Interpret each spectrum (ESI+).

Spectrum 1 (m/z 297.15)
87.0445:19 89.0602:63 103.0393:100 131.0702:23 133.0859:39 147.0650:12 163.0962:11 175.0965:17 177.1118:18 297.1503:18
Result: Likely magnesium adduct ion: MgC10H24N3O4Na+. It comes off at 161 s.

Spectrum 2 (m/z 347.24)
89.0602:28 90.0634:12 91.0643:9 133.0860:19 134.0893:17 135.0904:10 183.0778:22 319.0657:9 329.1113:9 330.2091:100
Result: Low-mass fragments fit 89.0602 C4H9O2+. Commonly read as 89.0602 (polyethylene glycol unit), though other structures fit. It comes off at 165 s.

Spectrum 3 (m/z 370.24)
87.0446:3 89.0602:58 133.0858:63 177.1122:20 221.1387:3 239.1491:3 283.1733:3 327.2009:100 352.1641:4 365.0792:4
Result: Low-mass fragments fit 89.0602 C4H9O2+. Commonly read as 89.0602 (polyethylene glycol unit), though other structures fit. It comes off at 165 s.

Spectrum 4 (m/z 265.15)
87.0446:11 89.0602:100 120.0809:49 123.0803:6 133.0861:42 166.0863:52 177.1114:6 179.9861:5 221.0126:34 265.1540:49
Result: Low-mass fragments fit 120.0809 C8H10N+. Commonly read as 120.0809 (phenylalanine immonium), though other structures fit. It comes off at 164 s.

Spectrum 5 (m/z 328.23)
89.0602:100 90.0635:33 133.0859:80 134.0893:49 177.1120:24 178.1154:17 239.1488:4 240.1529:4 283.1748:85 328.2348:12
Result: Low-mass fragments fit 89.0602 C4H9O2+. Commonly read as 89.0602 (polyethylene glycol unit), though other structures fit. It comes off at 169 s.

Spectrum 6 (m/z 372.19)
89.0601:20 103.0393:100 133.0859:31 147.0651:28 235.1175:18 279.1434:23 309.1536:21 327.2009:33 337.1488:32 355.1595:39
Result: Low-mass fragments fit 103.0393 C4H7O3+, 89.0601 C4H9O2+. Commonly read as 89.0601 (polyethylene glycol unit), though other structures fit. It comes off at 158 s.

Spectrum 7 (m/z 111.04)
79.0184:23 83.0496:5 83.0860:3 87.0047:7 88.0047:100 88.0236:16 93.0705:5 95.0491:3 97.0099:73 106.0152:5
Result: Not annotated. It comes off at 167 s.

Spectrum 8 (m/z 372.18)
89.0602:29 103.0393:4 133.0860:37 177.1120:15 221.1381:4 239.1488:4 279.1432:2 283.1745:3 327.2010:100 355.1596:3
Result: Low-mass fragments fit 89.0602 C4H9O2+. Commonly read as 89.0602 (polyethylene glycol unit), though other structures fit. It comes off at 166 s.

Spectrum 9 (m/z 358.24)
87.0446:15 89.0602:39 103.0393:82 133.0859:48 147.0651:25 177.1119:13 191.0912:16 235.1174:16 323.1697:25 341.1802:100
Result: Low-mass fragments fit 103.0393 C4H7O3+, 89.0602 C4H9O2+, 87.0446 C4H7O2+. Commonly read as 89.0602 (polyethylene glycol unit), though other structures fit. It comes off at 160 s.

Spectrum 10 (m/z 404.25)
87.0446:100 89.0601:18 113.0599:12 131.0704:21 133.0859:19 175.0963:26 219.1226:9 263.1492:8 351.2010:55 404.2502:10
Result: Low-mass fragments fit 131.0704 C6H11O3+, 113.0599 C6H9O2+, 89.0601 C4H9O2+, 87.0446 C4H7O2+. Commonly read as 89.0601 (polyethylene glycol unit), though other structures fit. It comes off at 169 s.

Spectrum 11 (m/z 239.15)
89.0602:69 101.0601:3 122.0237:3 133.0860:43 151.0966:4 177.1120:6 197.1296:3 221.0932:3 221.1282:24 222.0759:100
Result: Low-mass fragments fit 89.0602 C4H9O2+. Commonly read as 89.0602 (polyethylene glycol unit), though other structures fit. It comes off at 170 s.

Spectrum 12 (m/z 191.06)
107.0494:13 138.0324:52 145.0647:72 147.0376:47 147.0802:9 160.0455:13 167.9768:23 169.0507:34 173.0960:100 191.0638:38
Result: Unknown. It comes off at 162 s.

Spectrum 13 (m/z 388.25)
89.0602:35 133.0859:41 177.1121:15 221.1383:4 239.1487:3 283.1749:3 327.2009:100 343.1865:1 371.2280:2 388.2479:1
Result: Low-mass fragments fit 89.0602 C4H9O2+. Commonly read as 89.0602 (polyethylene glycol unit), though other structures fit. It comes off at 165 s.

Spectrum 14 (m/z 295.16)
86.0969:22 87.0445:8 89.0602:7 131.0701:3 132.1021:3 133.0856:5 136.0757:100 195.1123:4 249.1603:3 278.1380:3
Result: Low-mass fragments fit 136.0757 C8H10NO+, 89.0602 C4H9O2+, 87.0445 C4H7O2+, 86.0969 C5H12N+. Commonly read as 136.0757 (tyrosine immonium), 86.0969 (leucine or isoleucine immonium), though other structures fit. It comes off at 162 s.

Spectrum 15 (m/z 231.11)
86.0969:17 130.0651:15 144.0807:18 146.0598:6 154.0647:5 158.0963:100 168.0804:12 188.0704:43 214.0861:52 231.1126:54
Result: Low-mass fragments fit 86.0969 C5H12N+. Commonly read as 86.0969 (leucine or isoleucine immonium), though other structures fit. It comes off at 162 s.

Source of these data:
Sample origin: Homo sapiens
Mass spectrometer: Q Exactive
Material: feces
Method: Q Exactive
Study: AMG SeedGrant
Tags: fecal, American gut, uk gut
